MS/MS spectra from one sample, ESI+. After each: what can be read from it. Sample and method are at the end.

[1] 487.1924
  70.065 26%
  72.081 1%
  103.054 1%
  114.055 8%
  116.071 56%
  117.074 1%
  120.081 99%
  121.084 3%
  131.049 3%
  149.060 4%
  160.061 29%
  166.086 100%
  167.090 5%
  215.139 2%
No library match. Candidate ion formulas, none certain: C21H31N2O11+ (score 0.73, explains 90%). Under C21H31N2O11+: peaks explained: 166.086 C9H12NO2+, 160.061 C6H10NO4+, 120.081 C8H10N+, 116.071 C5H10NO2+, 114.055 C5H8NO2+, 70.065 C4H8N+. Retention time: 28 s.

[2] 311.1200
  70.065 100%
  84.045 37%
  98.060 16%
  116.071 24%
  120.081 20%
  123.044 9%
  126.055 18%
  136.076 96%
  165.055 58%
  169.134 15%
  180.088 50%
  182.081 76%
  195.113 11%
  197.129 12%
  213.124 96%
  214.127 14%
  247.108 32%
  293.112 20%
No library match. No confident formula. Fragments with one fitting formula: 169.134 C9H17N2O+, 136.076 C8H10NO+, 126.055 C6H8NO2+, 123.044 C7H7O2+, 120.081 C8H10N+, 116.071 C5H10NO2+, 98.060 C5H8NO+, 84.045 C4H6NO+, 70.065 C4H8N+. Retention time: 31 s.

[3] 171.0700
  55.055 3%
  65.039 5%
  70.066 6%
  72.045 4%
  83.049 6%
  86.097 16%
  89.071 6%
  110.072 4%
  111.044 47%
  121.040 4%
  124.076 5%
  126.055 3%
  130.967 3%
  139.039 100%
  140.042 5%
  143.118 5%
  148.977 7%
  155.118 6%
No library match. No confident formula. Fragments with one fitting formula: 70.066 C4H8N+. Retention time: 33 s.

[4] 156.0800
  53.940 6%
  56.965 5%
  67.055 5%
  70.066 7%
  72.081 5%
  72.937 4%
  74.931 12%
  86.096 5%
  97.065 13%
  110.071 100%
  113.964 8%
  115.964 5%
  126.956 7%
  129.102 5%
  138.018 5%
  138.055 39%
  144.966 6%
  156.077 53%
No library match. No confident formula. Fragments with one fitting formula: 67.055 C5H7+. Retention time: 40 s.

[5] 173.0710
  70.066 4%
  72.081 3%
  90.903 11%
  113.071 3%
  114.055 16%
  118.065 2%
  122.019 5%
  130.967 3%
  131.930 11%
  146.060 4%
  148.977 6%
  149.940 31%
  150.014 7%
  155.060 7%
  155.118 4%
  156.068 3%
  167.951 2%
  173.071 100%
Ion formula probably C10H9N2O+. This ion alone may not settle the call. Retention time: 44 s.

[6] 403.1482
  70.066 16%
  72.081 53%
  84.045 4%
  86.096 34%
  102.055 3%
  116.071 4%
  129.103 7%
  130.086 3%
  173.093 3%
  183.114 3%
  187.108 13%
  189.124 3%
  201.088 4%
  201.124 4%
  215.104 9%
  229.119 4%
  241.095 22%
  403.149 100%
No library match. Candidate ion formulas, none certain: C13H28N2O10P+ (score 0.27, explains 100%). Precursor loses C6H10O5 to 241.095. Fragments with one fitting formula: 130.086 C6H12NO2+, 129.103 C6H13N2O+, 116.071 C5H10NO2+, 102.055 C4H8NO2+, 86.096 C5H12N+, 84.045 C4H6NO+, 72.081 C4H10N+, 70.066 C4H8N+. Retention time: 48 s.

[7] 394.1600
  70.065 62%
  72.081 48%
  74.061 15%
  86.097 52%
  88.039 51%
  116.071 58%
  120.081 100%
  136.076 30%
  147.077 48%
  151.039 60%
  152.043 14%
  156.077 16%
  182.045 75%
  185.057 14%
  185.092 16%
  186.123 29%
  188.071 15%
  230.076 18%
[M+H]+ of C18H23N3O7; a weak lead is Asp-Tyr-Pro, NC(CC(=O)O)C(=O)NC(Cc1ccc(O)cc1)C(=O)N1CCCC1C(=O)O or something close to it. This scan alone may not settle the call. Retention time: 50 s.
Structure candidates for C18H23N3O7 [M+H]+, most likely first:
  Asp-Tyr-Pro, NC(CC(=O)O)C(=O)NC(Cc1ccc(O)cc1)C(=O)N1CCCC1C(=O)O 0.52
  none of these 0.48
Peaks:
  230.076 = C8H12N3O5+
  188.071 = C11H10NO2+
  185.092 = C8H13N2O3+
  185.057 = C7H9N2O4+
  182.045 = C8H8NO4+
  156.077 = C6H10N3O2+
  151.039 = C8H7O3+
  147.077 = C5H11N2O3+
  136.076 = C8H10NO+
  120.081 = C8H10N+
  116.071 = C5H10NO2+
  88.039 = C3H6NO2+
  86.097 = C5H12N+
  74.061 = C3H8NO+
  72.081 = C4H10N+
  70.065 = C4H8N+

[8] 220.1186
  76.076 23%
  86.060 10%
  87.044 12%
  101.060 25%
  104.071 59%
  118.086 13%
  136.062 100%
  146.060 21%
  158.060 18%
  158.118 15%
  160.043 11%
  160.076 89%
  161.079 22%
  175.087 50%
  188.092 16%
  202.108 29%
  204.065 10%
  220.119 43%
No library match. No confident formula. Precursor loses H2O to 202.108, CH4O to 188.092. Fragments with one fitting formula: 158.118 C8H16NO2+, 136.062 C5H6N5+, 118.086 C5H12NO2+, 104.071 C4H10NO2+, 101.060 C5H9O2+, 87.044 C4H7O2+, 86.060 C4H8NO+, 76.076 C3H10NO+. Retention time: 55 s.

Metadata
Source given for the study: environmental samples
Instrument: Q Exactive
Preparation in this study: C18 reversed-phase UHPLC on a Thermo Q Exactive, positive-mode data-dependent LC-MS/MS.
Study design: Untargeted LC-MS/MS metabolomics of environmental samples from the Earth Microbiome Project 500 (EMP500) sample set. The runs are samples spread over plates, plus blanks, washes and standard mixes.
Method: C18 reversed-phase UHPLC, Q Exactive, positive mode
Dataset: EMP 500 Metabolomics
Keywords: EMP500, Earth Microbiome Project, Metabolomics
